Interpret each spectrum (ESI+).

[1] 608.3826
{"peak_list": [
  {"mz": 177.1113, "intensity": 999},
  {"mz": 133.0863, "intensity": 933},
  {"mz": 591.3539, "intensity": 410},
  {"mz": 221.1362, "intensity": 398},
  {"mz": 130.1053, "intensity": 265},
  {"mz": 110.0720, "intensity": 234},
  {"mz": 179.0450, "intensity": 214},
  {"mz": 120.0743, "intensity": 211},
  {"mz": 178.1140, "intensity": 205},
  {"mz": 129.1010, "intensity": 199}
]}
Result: Likely HO-PEG13-OH, OCCOCCOCCOCCOCCOCCOCCOCCOCCOCCOCCOCCOCCO (C26H54O14, [M+NH4]+). Observed at 3.9 min.

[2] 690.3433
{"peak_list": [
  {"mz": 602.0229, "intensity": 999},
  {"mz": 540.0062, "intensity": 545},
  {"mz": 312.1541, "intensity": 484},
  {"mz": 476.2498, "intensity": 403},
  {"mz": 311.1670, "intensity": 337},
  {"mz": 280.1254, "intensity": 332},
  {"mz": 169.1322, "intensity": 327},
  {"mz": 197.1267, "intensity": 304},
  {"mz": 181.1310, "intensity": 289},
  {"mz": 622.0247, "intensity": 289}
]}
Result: Ion C32H48N7O10+, likely [M+H]+ of C32H47N7O10; structure open. A better scan would help confirm this. Estimated probability 0.90. Observed at 4.0 min.
Structure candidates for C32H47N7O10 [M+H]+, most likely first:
  CC(C)C(N)C(=O)NC(CC(=O)O)C(=O)N1CCCC1C(=O)NC(C(=O)NC(CC(N)=O)C(=O)NC(Cc1ccccc1)C(=O)O)C(C)C (in silico) (0.15)
  something else (0.85)
Peak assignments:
  169.1322 C9H17N2O+
  280.1254 C8H18N5O6+

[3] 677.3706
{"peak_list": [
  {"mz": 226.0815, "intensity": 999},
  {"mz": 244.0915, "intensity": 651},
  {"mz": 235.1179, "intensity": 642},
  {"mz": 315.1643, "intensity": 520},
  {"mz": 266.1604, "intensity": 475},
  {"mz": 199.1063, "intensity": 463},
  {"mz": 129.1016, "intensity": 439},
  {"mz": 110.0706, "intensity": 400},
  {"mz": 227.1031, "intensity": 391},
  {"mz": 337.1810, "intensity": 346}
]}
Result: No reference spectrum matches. No confident formula. Observed at 4.1 min.

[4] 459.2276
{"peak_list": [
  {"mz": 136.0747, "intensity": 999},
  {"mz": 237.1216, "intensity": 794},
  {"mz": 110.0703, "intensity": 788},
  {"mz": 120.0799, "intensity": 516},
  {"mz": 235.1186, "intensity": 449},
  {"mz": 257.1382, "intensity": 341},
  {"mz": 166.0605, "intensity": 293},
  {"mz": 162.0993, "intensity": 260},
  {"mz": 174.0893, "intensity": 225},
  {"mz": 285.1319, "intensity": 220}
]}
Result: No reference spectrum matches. No confident formula. Observed at 4.1 min.

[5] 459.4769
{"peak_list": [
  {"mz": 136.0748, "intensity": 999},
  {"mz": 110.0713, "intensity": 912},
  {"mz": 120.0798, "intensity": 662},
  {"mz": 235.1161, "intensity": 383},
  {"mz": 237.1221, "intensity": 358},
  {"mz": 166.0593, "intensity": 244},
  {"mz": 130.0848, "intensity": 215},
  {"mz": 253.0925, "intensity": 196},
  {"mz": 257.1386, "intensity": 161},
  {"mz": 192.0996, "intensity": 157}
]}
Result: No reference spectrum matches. No confident formula. Observed at 4.2 min.

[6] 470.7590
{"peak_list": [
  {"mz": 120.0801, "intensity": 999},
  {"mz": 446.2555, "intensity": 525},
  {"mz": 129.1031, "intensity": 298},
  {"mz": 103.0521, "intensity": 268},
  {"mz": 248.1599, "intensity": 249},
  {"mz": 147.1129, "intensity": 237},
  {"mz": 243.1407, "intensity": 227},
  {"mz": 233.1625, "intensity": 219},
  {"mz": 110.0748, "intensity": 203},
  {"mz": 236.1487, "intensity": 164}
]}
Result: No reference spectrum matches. No confident formula. Fragments with one fitting formula: 129.1031 C6H13N2O+. Observed at 4.2 min.

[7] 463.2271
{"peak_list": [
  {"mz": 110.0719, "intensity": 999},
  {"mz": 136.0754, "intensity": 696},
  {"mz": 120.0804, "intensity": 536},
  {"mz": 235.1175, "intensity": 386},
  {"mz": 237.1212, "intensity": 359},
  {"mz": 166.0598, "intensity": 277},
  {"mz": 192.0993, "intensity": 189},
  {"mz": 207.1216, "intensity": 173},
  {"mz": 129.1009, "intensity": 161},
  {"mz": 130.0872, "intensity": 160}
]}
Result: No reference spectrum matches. No confident formula. Fragments with one fitting formula: 130.0872 C6H12NO2+, 120.0804 C8H10N+. Observed at 4.3 min.

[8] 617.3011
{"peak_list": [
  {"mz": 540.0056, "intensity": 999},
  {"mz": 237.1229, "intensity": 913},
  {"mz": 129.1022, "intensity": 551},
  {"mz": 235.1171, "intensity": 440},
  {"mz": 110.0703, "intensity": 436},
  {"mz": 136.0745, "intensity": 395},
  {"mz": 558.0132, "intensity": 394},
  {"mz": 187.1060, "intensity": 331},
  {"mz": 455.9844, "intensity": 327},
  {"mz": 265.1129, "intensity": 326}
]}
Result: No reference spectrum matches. No confident formula. Observed at 4.3 min.

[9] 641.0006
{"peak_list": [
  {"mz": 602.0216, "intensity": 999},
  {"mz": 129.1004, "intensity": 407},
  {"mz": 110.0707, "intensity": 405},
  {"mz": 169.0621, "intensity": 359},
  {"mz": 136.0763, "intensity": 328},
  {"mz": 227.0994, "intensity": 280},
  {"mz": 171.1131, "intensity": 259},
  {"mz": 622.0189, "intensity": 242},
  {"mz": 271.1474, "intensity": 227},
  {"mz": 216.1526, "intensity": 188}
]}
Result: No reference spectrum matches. No confident formula. Fragments with one fitting formula: 136.0763 C8H10NO+. Observed at 4.4 min.

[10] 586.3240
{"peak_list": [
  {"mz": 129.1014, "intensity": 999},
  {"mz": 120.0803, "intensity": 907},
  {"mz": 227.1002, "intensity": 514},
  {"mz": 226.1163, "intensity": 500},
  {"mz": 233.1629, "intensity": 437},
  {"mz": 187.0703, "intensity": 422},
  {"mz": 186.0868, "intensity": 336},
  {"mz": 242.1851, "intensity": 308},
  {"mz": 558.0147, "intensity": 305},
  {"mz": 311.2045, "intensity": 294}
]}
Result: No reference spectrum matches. No confident formula. Fragments with one fitting formula: 120.0803 C8H10N+. Observed at 4.5 min.

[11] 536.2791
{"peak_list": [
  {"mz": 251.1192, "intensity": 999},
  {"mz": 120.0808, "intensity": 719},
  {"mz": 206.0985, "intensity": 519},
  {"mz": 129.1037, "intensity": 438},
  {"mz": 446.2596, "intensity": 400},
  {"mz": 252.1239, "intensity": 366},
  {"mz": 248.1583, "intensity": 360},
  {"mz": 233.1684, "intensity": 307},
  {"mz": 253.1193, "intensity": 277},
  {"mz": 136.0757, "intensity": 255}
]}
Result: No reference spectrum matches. No confident formula. Fragments with one fitting formula: 120.0808 C8H10N+. Observed at 4.7 min.

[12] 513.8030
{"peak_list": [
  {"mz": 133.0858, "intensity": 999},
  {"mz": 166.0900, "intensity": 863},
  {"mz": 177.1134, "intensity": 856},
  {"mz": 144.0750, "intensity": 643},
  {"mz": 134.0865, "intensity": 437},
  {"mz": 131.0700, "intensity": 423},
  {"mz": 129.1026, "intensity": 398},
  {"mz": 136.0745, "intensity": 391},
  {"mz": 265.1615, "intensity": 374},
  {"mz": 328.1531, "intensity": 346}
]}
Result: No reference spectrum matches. No confident formula. Fragments with one fitting formula: 144.0750 C5H10N3O2+. Observed at 4.8 min.

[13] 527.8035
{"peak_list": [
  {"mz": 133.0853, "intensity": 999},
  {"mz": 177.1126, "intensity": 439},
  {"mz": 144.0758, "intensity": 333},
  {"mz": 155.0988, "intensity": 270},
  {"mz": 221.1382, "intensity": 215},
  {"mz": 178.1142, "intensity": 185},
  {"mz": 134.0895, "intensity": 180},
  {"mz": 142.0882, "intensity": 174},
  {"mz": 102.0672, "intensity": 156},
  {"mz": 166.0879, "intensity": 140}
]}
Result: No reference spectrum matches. No confident formula. Observed at 4.8 min.

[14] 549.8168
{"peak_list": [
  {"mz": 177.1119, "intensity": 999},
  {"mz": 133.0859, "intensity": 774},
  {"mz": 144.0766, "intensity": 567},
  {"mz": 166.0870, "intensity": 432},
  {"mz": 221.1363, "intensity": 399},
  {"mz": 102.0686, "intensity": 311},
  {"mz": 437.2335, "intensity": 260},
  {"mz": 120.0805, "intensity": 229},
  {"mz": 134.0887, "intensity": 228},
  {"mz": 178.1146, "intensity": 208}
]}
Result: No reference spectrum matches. No confident formula. Fragments with one fitting formula: 120.0805 C8H10N+. Observed at 4.9 min.

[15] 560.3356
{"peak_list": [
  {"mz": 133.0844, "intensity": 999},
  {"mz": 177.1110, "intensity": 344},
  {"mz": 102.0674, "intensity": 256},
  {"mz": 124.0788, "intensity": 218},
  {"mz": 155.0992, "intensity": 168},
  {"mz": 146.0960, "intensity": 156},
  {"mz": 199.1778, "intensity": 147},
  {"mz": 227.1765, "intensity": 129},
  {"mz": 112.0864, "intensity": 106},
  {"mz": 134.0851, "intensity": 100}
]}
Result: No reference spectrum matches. No confident formula. Fragments with one fitting formula: 146.0960 C10H12N+. Observed at 4.9 min.

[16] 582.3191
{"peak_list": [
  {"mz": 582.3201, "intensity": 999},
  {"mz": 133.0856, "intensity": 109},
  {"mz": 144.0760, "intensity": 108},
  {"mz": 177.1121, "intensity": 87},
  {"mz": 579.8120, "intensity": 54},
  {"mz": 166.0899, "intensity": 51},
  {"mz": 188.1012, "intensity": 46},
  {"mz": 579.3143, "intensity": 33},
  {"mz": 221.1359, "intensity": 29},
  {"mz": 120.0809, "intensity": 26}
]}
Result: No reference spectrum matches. No confident formula. Fragments with one fitting formula: 120.0809 C8H10N+. Observed at 4.9 min.

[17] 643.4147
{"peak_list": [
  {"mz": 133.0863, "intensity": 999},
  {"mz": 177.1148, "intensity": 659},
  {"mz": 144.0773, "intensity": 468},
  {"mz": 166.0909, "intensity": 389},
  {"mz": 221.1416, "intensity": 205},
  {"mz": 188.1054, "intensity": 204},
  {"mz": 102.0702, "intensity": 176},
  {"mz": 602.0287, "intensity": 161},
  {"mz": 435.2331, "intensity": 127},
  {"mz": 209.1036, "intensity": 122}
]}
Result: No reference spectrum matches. No confident formula. Observed at 5.1 min.

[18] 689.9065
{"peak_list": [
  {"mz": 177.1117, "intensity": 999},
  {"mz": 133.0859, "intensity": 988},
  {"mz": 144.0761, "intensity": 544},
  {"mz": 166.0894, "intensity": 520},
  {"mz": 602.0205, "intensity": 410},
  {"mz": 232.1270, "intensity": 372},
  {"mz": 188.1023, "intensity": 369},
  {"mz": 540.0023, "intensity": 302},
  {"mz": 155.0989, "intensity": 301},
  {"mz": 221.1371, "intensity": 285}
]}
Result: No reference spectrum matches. No confident formula. Observed at 5.2 min.

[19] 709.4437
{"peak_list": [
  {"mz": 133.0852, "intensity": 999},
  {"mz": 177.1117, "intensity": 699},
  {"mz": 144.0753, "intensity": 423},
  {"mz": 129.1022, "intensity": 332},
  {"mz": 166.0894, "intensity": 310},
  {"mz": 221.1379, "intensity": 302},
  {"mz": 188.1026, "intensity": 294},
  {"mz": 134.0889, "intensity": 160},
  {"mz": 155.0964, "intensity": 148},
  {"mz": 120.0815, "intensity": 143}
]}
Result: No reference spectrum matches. No confident formula. Fragments with one fitting formula: 144.0753 C5H10N3O2+, 120.0815 C8H10N+. Observed at 5.3 min.

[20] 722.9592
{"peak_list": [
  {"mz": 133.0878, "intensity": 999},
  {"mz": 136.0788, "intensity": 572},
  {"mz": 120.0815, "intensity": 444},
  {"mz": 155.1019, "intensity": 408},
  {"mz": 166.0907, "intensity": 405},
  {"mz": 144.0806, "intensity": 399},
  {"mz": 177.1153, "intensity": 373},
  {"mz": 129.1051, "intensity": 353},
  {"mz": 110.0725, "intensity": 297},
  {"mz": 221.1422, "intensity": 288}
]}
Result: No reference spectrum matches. No confident formula. Fragments with one fitting formula: 144.0806 C10H10N+, 120.0815 C8H10N+. Observed at 5.3 min.

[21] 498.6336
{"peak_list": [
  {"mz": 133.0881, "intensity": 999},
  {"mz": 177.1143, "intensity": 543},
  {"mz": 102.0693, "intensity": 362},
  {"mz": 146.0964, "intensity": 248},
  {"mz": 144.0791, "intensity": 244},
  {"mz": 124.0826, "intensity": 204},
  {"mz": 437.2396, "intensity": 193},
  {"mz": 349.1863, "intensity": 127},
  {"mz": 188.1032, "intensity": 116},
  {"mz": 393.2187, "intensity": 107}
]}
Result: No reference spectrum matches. No confident formula. Fragments with one fitting formula: 146.0964 C10H12N+. Observed at 5.3 min.

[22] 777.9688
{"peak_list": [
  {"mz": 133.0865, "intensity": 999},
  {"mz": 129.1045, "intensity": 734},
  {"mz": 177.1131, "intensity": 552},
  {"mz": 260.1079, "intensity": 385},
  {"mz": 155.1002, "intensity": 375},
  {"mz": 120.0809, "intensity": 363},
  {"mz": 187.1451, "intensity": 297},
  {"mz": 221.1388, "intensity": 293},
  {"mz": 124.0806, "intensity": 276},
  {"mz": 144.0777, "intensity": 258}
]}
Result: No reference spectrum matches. No confident formula. Fragments with one fitting formula: 120.0809 C8H10N+. Observed at 5.4 min.

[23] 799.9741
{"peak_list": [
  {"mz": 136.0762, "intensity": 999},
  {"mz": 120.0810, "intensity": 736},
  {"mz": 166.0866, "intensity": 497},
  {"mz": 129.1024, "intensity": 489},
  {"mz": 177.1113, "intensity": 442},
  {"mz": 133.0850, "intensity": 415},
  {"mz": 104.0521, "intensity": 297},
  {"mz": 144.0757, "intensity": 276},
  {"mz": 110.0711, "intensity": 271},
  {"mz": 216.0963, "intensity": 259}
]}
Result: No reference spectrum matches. No confident formula. Fragments with one fitting formula: 136.0762 C8H10NO+, 120.0810 C8H10N+. Observed at 5.4 min.

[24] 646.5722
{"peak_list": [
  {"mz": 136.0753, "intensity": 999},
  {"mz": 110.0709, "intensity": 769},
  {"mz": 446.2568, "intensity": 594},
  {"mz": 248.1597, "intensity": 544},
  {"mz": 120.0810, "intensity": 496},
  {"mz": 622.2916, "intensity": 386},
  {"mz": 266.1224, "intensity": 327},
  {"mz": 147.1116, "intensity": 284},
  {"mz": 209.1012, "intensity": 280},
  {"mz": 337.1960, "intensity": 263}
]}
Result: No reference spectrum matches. No confident formula. Fragments with one fitting formula: 147.1116 C6H15N2O2+, 120.0810 C8H10N+. Observed at 5.5 min.

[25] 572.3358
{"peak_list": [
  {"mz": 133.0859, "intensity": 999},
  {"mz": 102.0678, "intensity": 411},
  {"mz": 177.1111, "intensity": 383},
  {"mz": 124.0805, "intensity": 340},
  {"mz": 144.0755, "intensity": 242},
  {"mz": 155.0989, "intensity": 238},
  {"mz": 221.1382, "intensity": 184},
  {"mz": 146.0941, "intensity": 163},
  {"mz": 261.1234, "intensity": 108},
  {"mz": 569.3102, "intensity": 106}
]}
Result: Tentatively [N-]=[N+]=NCCOCCOCCOCCOCCOCCOCCOCCOCCOCCOCCOCCO (C24H49N3O12, [M+H]+). A better scan would help confirm this. Estimated probability 0.68. Observed at 5.5 min.
Structure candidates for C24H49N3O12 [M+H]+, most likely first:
  [N-]=[N+]=NCCOCCOCCOCCOCCOCCOCCOCCOCCOCCOCCOCCO (0.68)
  something else (0.32)
Peak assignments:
  133.0859 C6H13O3+
  144.0755 C5H10N3O2+
  177.1111 C8H17O4+
  221.1382 C10H21O5+
  261.1234 C14H17N2O3+

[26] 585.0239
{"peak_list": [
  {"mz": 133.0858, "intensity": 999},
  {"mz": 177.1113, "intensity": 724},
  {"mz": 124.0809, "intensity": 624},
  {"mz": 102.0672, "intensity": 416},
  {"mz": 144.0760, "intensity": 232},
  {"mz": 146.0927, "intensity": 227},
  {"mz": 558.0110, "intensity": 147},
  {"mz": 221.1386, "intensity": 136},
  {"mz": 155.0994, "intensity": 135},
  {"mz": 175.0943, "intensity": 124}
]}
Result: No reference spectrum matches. No confident formula. Neutral losses: HCN to 558.0110. Observed at 5.5 min.

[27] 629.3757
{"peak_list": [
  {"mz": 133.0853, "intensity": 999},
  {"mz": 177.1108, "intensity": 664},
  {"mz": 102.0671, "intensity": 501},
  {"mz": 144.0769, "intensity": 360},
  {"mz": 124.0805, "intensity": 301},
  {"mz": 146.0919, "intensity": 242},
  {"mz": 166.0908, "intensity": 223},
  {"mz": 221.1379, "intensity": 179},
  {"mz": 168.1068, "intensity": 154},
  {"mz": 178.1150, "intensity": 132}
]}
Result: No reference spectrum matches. No confident formula. Observed at 5.6 min.

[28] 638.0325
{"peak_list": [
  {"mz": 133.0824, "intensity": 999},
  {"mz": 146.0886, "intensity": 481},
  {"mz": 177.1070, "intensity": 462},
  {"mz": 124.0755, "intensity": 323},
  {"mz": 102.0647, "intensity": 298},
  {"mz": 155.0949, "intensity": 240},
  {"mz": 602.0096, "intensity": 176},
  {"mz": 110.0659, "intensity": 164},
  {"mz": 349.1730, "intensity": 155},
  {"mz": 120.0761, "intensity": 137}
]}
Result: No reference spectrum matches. No confident formula. Neutral losses: 2 H2O to 602.0096. Fragments with one fitting formula: 102.0647 C3H8N3O+. Observed at 5.7 min.

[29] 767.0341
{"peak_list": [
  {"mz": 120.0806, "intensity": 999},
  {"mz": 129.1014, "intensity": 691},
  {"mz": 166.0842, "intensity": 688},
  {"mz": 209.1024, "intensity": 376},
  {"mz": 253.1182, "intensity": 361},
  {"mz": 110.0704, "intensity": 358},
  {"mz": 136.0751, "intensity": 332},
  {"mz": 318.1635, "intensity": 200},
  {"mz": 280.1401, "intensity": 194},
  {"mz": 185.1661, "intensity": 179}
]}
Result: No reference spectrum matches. No confident formula. Fragments with one fitting formula: 120.0806 C8H10N+. Observed at 5.8 min.

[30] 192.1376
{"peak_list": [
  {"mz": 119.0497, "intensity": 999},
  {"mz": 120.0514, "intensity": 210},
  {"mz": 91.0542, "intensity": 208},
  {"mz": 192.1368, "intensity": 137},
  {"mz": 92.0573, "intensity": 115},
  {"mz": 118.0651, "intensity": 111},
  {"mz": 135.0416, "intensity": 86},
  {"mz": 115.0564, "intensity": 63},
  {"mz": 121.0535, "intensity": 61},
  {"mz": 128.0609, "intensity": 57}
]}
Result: Ion C12H18NO+, likely [M+H]+ of C12H17NO; structure open. A better scan would help confirm this. Estimated probability 0.86. Observed at 6.0 min.
Structure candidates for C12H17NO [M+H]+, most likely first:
  DEET, CCN(CC)C(=O)c1cccc(C)c1 (0.25)
  something else (0.75)
Peak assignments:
  91.0542 C7H7+ loss of C5H11NO
  118.0651 C8H8N+ loss of C4H10O
  119.0497 C8H7O+ loss of C4H11N
  192.1368 C12H18NO+ (precursor)

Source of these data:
Organism or sample type: Homo sapiens
Instrument: maXis
Method: aqueous extract, maXis
Material: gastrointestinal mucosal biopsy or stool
Title: Human dataset
Accession: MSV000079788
